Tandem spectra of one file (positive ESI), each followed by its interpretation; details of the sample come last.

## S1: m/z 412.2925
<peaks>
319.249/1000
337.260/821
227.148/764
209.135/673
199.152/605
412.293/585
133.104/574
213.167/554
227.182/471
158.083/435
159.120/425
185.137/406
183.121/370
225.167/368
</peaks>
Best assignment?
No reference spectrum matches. No confident formula. Mass differences fit C2H5NO2 to 337.260. RT = 299 s

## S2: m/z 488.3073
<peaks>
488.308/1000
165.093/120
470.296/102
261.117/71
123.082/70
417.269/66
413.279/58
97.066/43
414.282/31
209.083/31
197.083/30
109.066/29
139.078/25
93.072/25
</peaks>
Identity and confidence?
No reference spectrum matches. No confident formula. Mass differences fit H2O to 470.296, C2H5NO2 to 413.279. Low-mass fragments fit 109.066 C7H9O+. RT = 300 s

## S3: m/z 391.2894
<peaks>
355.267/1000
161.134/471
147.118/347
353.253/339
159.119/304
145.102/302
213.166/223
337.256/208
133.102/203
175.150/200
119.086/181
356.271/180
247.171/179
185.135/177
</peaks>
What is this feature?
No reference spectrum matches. Tentative formulas, best first: C21H43O4S+, score 0.26. Mass differences fit 2 H2O to 355.267, 3 H2O to 337.256. RT = 301 s

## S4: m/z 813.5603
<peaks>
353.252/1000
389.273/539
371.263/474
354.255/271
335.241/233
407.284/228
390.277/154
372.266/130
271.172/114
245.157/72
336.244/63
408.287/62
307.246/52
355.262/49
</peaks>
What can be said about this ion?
The ion is C48H77O10+. RT = 304 s

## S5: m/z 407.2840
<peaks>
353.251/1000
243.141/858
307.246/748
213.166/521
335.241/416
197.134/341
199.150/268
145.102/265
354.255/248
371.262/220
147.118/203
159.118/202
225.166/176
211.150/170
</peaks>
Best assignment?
The ion is C24H39O5+. A better scan would help confirm this. (p = 0.97). RT = 305 s

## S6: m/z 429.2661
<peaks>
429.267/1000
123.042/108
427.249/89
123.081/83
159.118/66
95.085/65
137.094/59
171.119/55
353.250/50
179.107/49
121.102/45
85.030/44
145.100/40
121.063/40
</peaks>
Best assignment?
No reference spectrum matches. No confident formula. Low-mass fragments fit 121.102 C9H13+, 85.030 C4H5O2+. RT = 307 s

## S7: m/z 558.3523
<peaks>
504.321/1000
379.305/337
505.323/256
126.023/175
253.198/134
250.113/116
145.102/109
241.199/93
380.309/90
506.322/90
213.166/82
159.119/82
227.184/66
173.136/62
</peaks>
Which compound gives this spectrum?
C29H52NO7S+; most likely C29H51NO7S as [M+H]+. No structure assigned. RT = 309 s

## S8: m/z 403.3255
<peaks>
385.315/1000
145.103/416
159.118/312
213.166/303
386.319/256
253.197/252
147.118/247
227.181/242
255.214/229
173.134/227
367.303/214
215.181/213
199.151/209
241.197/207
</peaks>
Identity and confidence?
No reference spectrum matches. Tentative formulas, best first: C23H47O3S+, score 0.28. Mass differences fit H2O to 385.315, 2 H2O to 367.303. RT = 312 s

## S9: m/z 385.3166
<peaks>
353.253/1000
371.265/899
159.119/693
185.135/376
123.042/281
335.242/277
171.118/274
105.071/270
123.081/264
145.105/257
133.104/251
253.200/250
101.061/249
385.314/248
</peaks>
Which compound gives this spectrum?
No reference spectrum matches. No confident formula. Low-mass fragments fit 101.061 C5H9O2+. RT = 315 s

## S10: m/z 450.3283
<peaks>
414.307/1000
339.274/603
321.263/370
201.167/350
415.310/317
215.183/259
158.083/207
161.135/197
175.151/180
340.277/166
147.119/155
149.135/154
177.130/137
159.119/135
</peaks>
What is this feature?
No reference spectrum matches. No confident formula. Mass differences fit 2 H2O to 414.307. RT = 321 s

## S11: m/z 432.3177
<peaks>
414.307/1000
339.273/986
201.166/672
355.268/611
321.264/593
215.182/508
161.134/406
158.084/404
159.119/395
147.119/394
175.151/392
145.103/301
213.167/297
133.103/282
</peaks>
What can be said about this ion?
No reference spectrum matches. Tentative formulas, best first: C23H46NO4S+, score 0.15. Mass differences fit H2O to 414.307. RT = 321 s

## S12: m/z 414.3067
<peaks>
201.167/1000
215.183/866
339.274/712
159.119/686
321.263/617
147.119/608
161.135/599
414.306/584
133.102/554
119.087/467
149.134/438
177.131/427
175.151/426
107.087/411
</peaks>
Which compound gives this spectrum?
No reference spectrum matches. Tentative formulas, best first: C23H44NO3S+, score 0.09. Mass differences fit C2H5NO2 to 339.274. Low-mass fragments fit 149.134 C11H17+, 107.087 C8H11+. RT = 322 s

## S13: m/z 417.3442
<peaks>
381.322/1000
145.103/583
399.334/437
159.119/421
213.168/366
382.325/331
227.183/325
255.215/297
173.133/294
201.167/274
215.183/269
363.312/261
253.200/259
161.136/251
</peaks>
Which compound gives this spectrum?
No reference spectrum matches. No confident formula. Mass differences fit H2O to 399.334, 2 H2O to 381.322, 3 H2O to 363.312. RT = 324 s

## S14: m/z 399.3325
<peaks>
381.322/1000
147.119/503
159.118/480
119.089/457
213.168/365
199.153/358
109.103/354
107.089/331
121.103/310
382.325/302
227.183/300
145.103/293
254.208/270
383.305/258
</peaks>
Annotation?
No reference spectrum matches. No confident formula. Mass differences fit H2O to 381.322. Low-mass fragments fit 121.103 C9H13+. RT = 325 s

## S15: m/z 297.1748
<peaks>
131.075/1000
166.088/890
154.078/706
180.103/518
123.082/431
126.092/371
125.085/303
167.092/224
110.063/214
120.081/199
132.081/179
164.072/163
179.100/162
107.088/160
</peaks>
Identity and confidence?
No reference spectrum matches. No confident formula. Low-mass fragments fit 120.081 C8H10N+. Commonly read as 120.081 (phenylalanine immonium), though other structures fit. RT = 327 s

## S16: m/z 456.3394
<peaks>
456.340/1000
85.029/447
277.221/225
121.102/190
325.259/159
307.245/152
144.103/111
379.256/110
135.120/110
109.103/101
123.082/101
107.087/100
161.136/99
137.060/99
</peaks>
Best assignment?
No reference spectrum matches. No confident formula. Low-mass fragments fit 121.102 C9H13+, 107.087 C8H11+, 85.029 C4H5O2+. RT = 328 s

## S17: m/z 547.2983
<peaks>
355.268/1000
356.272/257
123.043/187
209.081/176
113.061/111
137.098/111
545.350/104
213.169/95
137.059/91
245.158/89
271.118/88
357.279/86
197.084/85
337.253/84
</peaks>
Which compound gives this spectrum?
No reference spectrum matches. No confident formula. Low-mass fragments fit 137.098 C9H13O+, 113.061 C6H9O2+. RT = 328 s

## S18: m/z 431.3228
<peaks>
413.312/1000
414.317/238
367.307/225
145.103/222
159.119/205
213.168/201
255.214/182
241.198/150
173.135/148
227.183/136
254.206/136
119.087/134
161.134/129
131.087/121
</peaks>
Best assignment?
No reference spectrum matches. No confident formula. Mass differences fit H2O to 413.312, CH2O2 + H2O to 367.307. RT = 331 s

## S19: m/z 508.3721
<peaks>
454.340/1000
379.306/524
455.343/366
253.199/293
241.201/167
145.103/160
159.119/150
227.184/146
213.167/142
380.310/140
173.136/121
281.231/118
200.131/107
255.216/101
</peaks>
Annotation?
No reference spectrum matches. No confident formula. Mass differences fit 3 H2O to 454.340. RT = 332 s

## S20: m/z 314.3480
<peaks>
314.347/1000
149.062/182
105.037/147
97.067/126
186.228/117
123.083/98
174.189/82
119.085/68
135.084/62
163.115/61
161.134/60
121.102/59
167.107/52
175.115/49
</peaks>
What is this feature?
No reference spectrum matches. No confident formula. RT = 335 s

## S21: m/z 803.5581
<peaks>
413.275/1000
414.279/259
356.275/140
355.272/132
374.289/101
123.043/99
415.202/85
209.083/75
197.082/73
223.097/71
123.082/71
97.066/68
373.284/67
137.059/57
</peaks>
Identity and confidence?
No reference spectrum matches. No confident formula. Low-mass fragments fit 97.066 C6H9O+. RT = 338 s

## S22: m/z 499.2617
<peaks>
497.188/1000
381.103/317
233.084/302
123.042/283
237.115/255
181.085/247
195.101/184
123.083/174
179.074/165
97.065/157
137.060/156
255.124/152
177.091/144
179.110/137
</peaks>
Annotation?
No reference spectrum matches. No confident formula. RT = 340 s

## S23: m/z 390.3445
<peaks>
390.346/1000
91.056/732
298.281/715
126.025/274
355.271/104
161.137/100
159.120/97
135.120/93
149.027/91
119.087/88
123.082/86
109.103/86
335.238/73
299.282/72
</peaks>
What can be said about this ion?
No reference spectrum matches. No confident formula. RT = 348 s

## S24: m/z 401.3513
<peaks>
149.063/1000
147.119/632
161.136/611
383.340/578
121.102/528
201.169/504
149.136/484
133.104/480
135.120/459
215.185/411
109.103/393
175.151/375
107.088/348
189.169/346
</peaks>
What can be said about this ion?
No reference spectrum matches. No confident formula. Mass differences fit H2O to 383.340. Low-mass fragments fit 121.102 C9H13+. RT = 358 s

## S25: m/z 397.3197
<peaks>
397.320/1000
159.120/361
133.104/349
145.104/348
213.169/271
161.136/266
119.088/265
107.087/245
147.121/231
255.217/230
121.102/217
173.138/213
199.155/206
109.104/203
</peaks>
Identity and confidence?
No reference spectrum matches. No confident formula. Low-mass fragments fit 121.102 C9H13+. RT = 361 s

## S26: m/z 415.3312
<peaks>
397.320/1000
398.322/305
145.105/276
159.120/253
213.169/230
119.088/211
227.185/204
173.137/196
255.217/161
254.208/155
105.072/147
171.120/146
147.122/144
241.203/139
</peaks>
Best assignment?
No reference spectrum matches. No confident formula. Mass differences fit H2O to 397.320. RT = 361 s

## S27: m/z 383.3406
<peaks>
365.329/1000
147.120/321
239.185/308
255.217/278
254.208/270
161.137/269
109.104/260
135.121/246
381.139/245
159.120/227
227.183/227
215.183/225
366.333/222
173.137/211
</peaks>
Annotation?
Tentative composition C26H43N2+. This spectrum alone may not be enough to confirm it. Much of the strong signal is not assigned to this ion. RT = 362 s

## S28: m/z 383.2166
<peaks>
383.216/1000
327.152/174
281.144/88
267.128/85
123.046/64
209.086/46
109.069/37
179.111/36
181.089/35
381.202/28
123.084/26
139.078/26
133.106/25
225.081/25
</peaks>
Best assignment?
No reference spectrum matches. No confident formula. Mass differences fit C4H8 to 327.152. RT = 406 s

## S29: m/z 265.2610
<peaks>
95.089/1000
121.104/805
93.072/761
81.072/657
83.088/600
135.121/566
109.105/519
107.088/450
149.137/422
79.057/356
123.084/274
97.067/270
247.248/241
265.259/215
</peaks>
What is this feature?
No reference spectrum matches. No confident formula. RT = 419 s

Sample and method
Species: Homo sapiens
MS platform: maXis
Study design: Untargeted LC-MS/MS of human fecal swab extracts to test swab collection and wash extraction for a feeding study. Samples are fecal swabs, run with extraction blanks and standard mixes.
Method: C18 RP-UHPLC, positive ESI, Bruker maXis Impact HD
Extract: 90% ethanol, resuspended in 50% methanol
Material: feces (swab extract)
Title: feeding study
Keywords: human, fecal, swab wash test
Accession: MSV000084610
